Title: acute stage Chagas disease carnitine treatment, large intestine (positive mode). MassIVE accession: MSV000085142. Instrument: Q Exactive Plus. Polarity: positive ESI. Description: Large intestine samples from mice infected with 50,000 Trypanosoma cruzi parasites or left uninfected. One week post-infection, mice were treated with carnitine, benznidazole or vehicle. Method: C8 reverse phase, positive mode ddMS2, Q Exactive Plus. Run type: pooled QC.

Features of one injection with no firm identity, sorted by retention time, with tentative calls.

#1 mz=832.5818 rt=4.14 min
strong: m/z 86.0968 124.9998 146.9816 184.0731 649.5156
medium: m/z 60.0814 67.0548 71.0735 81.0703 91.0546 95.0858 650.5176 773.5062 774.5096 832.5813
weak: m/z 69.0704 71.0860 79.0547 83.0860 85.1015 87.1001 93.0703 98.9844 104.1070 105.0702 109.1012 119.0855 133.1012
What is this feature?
Best ion formula, uncertain: C46H84NNaO8P+. (p = 0.57).
Peak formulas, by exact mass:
  m/z 832.5813 C46H84NNaO8P+ precursor
  m/z 146.9816 C2H5NaO4P+
  m/z 95.0858 C7H11+
  m/z 91.0546 C7H7+
  m/z 86.0968 C5H12N+
  m/z 81.0703 C6H9+
  m/z 79.0547 C6H7+
  m/z 67.0548 C5H7+
  m/z 60.0814 C3H10N+

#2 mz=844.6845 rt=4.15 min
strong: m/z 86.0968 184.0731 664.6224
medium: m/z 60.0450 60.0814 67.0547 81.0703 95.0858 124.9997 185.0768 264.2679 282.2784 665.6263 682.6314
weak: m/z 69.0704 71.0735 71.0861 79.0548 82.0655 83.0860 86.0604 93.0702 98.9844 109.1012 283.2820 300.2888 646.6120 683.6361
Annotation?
Mass differences fit C6H12O6 to 664.6224. Fragments with one fitting formula: 95.0858 C7H11+, 86.0968 C5H12N+, 81.0703 C6H9+, 67.0547 C5H7+, 60.0814 C3H10N+, 60.0450 C2H6NO+.

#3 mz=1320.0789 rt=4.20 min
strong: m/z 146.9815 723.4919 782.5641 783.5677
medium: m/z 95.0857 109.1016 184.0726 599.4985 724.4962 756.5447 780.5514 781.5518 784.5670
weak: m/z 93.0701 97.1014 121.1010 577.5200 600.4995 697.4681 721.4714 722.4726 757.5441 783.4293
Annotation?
Fragments with one fitting formula: 109.1016 C8H13+, 95.0857 C7H11+.

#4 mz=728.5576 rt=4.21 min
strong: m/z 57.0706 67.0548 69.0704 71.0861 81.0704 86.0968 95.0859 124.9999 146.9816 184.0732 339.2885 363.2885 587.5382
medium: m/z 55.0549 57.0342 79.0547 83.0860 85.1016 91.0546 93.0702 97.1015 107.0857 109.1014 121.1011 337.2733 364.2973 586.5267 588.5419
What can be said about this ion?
Best ion formula, uncertain: C41H79NO7P+. This scan alone may not settle the call. (p = 0.88).
Peak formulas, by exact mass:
  m/z 587.5382 C39H71O3+
  m/z 364.2973 C19H43NO3P+
  m/z 363.2885 C23H39O3+
  m/z 339.2885 C21H39O3+
  m/z 337.2733 C21H37O3+
  m/z 184.0732 C5H15NO4P+
  m/z 124.9999 C2H6O4P+
  m/z 121.1011 C9H13+
  m/z 109.1014 C8H13+
  m/z 107.0857 C8H11+
  m/z 97.1015 C7H13+
  m/z 95.0859 C7H11+
  m/z 93.0702 C7H9+
  m/z 91.0546 C7H7+
  m/z 86.0968 C5H12N+
  m/z 85.1016 C6H13+
  m/z 83.0860 C6H11+
  m/z 81.0704 C6H9+
  m/z 79.0547 C6H7+
  m/z 71.0861 C5H11+
  m/z 69.0704 C5H9+
  m/z 67.0548 C5H7+
  m/z 57.0706 C4H9+
  m/z 57.0342 C3H5O+
  m/z 55.0549 C4H7+

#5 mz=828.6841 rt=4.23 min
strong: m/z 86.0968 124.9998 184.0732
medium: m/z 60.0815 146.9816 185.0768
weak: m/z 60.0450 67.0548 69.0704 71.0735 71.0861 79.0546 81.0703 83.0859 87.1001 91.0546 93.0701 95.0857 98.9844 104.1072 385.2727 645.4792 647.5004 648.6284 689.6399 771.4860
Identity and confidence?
Ion C48H95NO7P+, likely [M+H]+ of C48H94NO7P; structure open. (p = 0.78).
Peak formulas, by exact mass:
  m/z 184.0732 C5H15NO4P+
  m/z 124.9998 C2H6O4P+
  m/z 86.0968 C5H12N+
  m/z 60.0815 C3H10N+

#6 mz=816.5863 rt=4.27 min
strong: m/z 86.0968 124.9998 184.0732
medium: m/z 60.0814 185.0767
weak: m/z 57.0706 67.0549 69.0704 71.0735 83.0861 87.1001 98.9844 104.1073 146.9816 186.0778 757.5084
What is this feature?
Best ion formula, uncertain: C46H84NNaO7P+. (p = 0.57).
Peak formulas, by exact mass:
  m/z 86.0968 C5H12N+
  m/z 60.0814 C3H10N+

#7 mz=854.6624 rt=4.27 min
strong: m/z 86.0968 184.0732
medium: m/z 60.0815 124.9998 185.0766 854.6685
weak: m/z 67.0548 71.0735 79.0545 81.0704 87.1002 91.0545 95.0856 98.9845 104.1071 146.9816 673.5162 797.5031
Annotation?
Best ion formula, uncertain: C49H93NO8P+.
Peak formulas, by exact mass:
  m/z 854.6685 C49H93NO8P+ precursor
  m/z 184.0732 C5H15NO4P+
  m/z 124.9998 C2H6O4P+
  m/z 86.0968 C5H12N+
  m/z 60.0815 C3H10N+

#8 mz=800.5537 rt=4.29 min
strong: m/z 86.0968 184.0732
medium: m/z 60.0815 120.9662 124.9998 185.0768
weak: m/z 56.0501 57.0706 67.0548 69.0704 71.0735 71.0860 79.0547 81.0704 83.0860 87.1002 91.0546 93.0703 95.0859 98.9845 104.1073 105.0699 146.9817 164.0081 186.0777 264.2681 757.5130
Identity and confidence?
Best ion formula, uncertain: C45H80NNaO7P+. This ion alone may not settle the call. (p = 0.87).
Peak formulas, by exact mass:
  m/z 164.0081 C2H8NNaO4P+
  m/z 86.0968 C5H12N+
  m/z 60.0815 C3H10N+

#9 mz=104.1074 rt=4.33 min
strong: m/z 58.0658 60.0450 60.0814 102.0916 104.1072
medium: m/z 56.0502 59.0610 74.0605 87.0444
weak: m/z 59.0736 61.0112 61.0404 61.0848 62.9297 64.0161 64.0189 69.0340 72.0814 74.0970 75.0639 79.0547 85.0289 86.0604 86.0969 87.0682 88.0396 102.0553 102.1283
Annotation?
Best ion formula, uncertain: C5H14NO+. Possibly formed in the source. (p = 0.83).
Peak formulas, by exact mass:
  m/z 104.1072 C5H14NO+ precursor
  m/z 86.0969 C5H12N+ (loss of H2O)
  m/z 74.0605 C3H8NO+ (loss of C2H6)
  m/z 60.0814 C3H10N+ (loss of C2H4O)
  m/z 60.0450 C2H6NO+ (loss of C3H8)
  m/z 58.0658 C3H8N+ (loss of C2H6O)
  m/z 56.0502 C3H6N+ (loss of C2H8O)

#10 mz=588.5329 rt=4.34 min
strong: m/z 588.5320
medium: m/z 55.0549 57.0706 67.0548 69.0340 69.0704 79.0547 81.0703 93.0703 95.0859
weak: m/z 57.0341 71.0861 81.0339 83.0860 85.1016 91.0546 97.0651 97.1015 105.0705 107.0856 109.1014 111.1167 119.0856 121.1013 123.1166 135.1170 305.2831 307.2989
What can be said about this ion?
Ion C36H71NNaO3+, likely [M+Na]+ of C36H71NO3; structure open. (p = 0.75).
Peak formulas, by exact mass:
  m/z 588.5320 C36H71NNaO3+ precursor
  m/z 135.1170 C10H15+
  m/z 123.1166 C9H15+
  m/z 121.1013 C9H13+
  m/z 119.0856 C9H11+
  m/z 111.1167 C8H15+
  m/z 109.1014 C8H13+
  m/z 107.0856 C8H11+
  m/z 105.0705 C8H9+
  m/z 97.1015 C7H13+
  m/z 97.0651 C6H9O+
  m/z 95.0859 C7H11+
  m/z 93.0703 C7H9+
  m/z 91.0546 C7H7+
  m/z 85.1016 C6H13+
  m/z 83.0860 C6H11+
  m/z 81.0703 C6H9+
  m/z 81.0339 C5H5O+
  m/z 79.0547 C6H7+
  m/z 71.0861 C5H11+
  m/z 69.0704 C5H9+
  m/z 69.0340 C4H5O+
  m/z 67.0548 C5H7+
  m/z 57.0706 C4H9+
  m/z 57.0341 C3H5O+
  m/z 55.0549 C4H7+

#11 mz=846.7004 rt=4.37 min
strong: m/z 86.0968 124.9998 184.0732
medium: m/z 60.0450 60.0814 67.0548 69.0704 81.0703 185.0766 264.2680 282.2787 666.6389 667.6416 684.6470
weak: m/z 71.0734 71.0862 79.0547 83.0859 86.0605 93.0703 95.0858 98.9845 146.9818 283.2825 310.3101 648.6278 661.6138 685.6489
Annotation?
Ion C48H97NO8P+, likely [M+H]+ of C48H96NO8P; structure open. This scan alone may not settle the call. (p = 0.81).
Peak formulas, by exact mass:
  m/z 684.6470 C42H87NO3P+
  m/z 666.6389 C42H84NO4+
  m/z 661.6138 C43H81O4+
  m/z 282.2787 C18H36NO+
  m/z 264.2680 C18H34N+
  m/z 184.0732 C5H15NO4P+
  m/z 124.9998 C2H6O4P+
  m/z 95.0858 C7H11+
  m/z 86.0968 C5H12N+
  m/z 86.0605 C4H8NO+
  m/z 81.0703 C6H9+
  m/z 69.0704 C5H9+
  m/z 67.0548 C5H7+
  m/z 60.0814 C3H10N+
  m/z 60.0450 C2H6NO+

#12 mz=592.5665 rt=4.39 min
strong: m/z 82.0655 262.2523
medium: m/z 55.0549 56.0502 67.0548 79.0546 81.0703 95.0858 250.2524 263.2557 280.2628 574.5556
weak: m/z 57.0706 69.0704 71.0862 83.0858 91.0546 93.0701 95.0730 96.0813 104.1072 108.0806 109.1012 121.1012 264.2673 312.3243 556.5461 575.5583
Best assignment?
A weak lead: Cer 38:2;O2, C38H73NO3, [M+H]+. (p = 0.61).
Peak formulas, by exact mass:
  m/z 574.5556 C38H72NO2+ (loss of H2O)
  m/z 280.2628 C18H34NO+
  m/z 262.2523 C18H32N+
  m/z 250.2524 C17H32N+
  m/z 95.0858 C7H11+
  m/z 93.0701 C7H9+
  m/z 82.0655 C5H8N+
  m/z 81.0703 C6H9+
  m/z 79.0546 C6H7+
  m/z 69.0704 C5H9+
  m/z 67.0548 C5H7+
  m/z 57.0706 C4H9+
  m/z 56.0502 C3H6N+
  m/z 55.0549 C4H7+

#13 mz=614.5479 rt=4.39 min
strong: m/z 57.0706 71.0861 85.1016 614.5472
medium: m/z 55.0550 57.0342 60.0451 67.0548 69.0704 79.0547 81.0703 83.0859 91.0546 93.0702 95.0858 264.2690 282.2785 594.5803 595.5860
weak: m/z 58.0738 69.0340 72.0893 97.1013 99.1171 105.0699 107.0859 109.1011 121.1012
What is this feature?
A weak lead: Cer 38:2;O2, C38H73NO3, [M+Na]+. This ion alone may not settle the call. (p = 0.54).
Peak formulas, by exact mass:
  m/z 614.5472 C38H73NNaO3+ precursor
  m/z 282.2785 C18H36NO+
  m/z 264.2690 C18H34N+
  m/z 121.1012 C9H13+
  m/z 109.1011 C8H13+
  m/z 107.0859 C8H11+
  m/z 105.0699 C8H9+
  m/z 99.1171 C7H15+
  m/z 97.1013 C7H13+
  m/z 95.0858 C7H11+
  m/z 93.0702 C7H9+
  m/z 91.0546 C7H7+
  m/z 85.1016 C6H13+
  m/z 83.0859 C6H11+
  m/z 81.0703 C6H9+
  m/z 79.0547 C6H7+
  m/z 71.0861 C5H11+
  m/z 69.0704 C5H9+
  m/z 69.0340 C4H5O+
  m/z 67.0548 C5H7+
  m/z 60.0451 C2H6NO+
  m/z 57.0706 C4H9+
  m/z 57.0342 C3H5O+
  m/z 55.0550 C4H7+

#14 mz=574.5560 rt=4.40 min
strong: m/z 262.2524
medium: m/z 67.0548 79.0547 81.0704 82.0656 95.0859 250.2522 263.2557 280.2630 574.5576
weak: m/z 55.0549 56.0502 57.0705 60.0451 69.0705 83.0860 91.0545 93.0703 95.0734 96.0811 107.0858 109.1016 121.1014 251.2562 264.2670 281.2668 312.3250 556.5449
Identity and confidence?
Probably Cer 38:2;O2, C38H73NO3, as [M+H-H2O]+. (p = 0.73).
Peak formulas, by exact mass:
  m/z 574.5576 C38H72NO2+ precursor
  m/z 280.2630 C18H34NO+
  m/z 262.2524 C18H32N+
  m/z 250.2522 C17H32N+
  m/z 96.0811 C6H10N+
  m/z 95.0859 C7H11+
  m/z 93.0703 C7H9+
  m/z 82.0656 C5H8N+
  m/z 81.0704 C6H9+
  m/z 79.0547 C6H7+
  m/z 67.0548 C5H7+
  m/z 56.0502 C3H6N+
  m/z 55.0549 C4H7+

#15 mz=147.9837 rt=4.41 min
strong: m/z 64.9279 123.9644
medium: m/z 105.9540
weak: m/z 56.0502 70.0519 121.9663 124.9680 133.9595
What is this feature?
Reads as inorganic or metal-containing ion. (p = 0.80)

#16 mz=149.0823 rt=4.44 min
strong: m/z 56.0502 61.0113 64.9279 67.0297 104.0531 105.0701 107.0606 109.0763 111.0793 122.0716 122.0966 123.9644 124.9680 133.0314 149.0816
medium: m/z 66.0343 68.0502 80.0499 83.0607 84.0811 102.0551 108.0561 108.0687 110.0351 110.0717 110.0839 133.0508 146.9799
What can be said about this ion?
Best ion formula, uncertain: C7H9N4+.

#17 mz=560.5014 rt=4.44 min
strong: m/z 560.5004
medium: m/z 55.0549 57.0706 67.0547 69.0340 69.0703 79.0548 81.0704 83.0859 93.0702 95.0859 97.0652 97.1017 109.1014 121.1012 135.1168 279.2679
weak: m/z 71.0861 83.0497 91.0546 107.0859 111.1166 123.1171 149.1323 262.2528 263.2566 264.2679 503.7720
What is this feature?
Ion C34H67NNaO3+, likely [M+Na]+ of C34H67NO3; structure open. (p = 0.78).
Peak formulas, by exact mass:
  m/z 560.5004 C34H67NNaO3+ precursor
  m/z 262.2528 C18H32N+
  m/z 149.1323 C11H17+
  m/z 135.1168 C10H15+
  m/z 123.1171 C9H15+
  m/z 121.1012 C9H13+
  m/z 111.1166 C8H15+
  m/z 109.1014 C8H13+
  m/z 107.0859 C8H11+
  m/z 97.1017 C7H13+
  m/z 97.0652 C6H9O+
  m/z 95.0859 C7H11+
  m/z 93.0702 C7H9+
  m/z 91.0546 C7H7+
  m/z 83.0859 C6H11+
  m/z 83.0497 C5H7O+
  m/z 81.0704 C6H9+
  m/z 79.0548 C6H7+
  m/z 71.0861 C5H11+
  m/z 69.0703 C5H9+
  m/z 69.0340 C4H5O+
  m/z 67.0547 C5H7+
  m/z 57.0706 C4H9+
  m/z 55.0549 C4H7+

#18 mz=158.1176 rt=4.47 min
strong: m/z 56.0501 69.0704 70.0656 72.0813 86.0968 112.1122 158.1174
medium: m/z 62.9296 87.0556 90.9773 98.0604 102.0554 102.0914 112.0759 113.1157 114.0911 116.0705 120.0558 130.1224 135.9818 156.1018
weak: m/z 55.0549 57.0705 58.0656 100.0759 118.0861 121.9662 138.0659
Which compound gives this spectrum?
Ion C8H16NO2+, likely [M+H]+ of C8H15NO2; structure open. (p = 0.85).
Chance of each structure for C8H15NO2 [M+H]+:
  13% 2-(ethenylamino)-4-methylpentanoic acid, C=CNC(CC(C)C)C(=O)O
  4% 2-methyl-4-(2-methylpropyl)-1,3-oxazolidin-5-one, CC(C)CC1NC(C)OC1=O
  83% other
Peak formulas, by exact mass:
  m/z 158.1174 C8H16NO2+ precursor
  m/z 130.1224 C7H16NO+ (loss of CO)
  m/z 116.0705 C5H10NO2+ (loss of C3H6)
  m/z 114.0911 C6H12NO+ (loss of C2H4O)
  m/z 112.1122 C7H14N+ (loss of CH2O2)
  m/z 112.0759 C6H10NO+ (loss of C2H6O)
  m/z 102.0914 C5H12NO+ (loss of C3H4O)
  m/z 102.0554 C4H8NO2+ (loss of C4H8)
  m/z 98.0604 C5H8NO+ (loss of C3H8O)
  m/z 86.0968 C5H12N+ (loss of C3H4O2)
  m/z 72.0813 C4H10N+ (loss of C4H6O2)
  m/z 70.0656 C4H8N+ (loss of C4H8O2)
  m/z 69.0704 C5H9+ (loss of C3H7NO2)
  m/z 57.0705 C4H9+
  m/z 56.0501 C3H6N+

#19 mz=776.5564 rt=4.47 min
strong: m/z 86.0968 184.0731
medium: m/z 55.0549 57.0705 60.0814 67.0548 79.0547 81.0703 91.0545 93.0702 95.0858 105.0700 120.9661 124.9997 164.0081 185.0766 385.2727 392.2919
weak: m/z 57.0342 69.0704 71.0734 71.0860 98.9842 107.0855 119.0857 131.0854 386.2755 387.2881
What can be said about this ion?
Best ion formula, uncertain: C45H79NO7P+. (p = 0.85).
Peak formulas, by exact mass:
  m/z 392.2919 C20H43NO4P+
  m/z 387.2881 C25H39O3+
  m/z 184.0731 C5H15NO4P+
  m/z 124.9997 C2H6O4P+
  m/z 105.0700 C8H9+
  m/z 95.0858 C7H11+
  m/z 93.0702 C7H9+
  m/z 91.0545 C7H7+
  m/z 86.0968 C5H12N+
  m/z 81.0703 C6H9+
  m/z 79.0547 C6H7+
  m/z 71.0860 C5H11+
  m/z 69.0704 C5H9+
  m/z 67.0548 C5H7+
  m/z 60.0814 C3H10N+
  m/z 57.0705 C4H9+
  m/z 55.0549 C4H7+
